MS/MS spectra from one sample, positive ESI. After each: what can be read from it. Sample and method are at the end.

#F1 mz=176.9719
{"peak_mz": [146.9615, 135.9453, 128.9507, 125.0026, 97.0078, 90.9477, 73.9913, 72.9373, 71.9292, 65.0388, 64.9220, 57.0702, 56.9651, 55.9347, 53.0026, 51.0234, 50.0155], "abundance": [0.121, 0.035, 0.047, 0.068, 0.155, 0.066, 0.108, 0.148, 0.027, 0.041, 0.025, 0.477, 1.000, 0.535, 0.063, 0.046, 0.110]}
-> Reads as inorganic or metal-containing ion. Estimated probability 0.80. RT = 3.9 min

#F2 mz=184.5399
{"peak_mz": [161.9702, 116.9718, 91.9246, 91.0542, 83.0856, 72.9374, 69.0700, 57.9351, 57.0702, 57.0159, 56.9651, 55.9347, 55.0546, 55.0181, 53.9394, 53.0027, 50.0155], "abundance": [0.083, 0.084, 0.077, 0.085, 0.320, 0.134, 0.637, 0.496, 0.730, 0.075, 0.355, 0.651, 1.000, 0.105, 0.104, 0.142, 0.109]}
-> Unassigned. RT = 3.9 min

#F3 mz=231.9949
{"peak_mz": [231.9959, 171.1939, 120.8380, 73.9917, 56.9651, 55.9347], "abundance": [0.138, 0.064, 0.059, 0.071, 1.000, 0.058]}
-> Reads as inorganic or metal-containing ion. A better scan would help confirm this. Estimated probability 0.78. RT = 3.9 min

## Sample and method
Organism or sample type: Homo sapiens
Acquired on: Q Exactive
Clinical group: first episode psychosis
Material: plasma
Dataset: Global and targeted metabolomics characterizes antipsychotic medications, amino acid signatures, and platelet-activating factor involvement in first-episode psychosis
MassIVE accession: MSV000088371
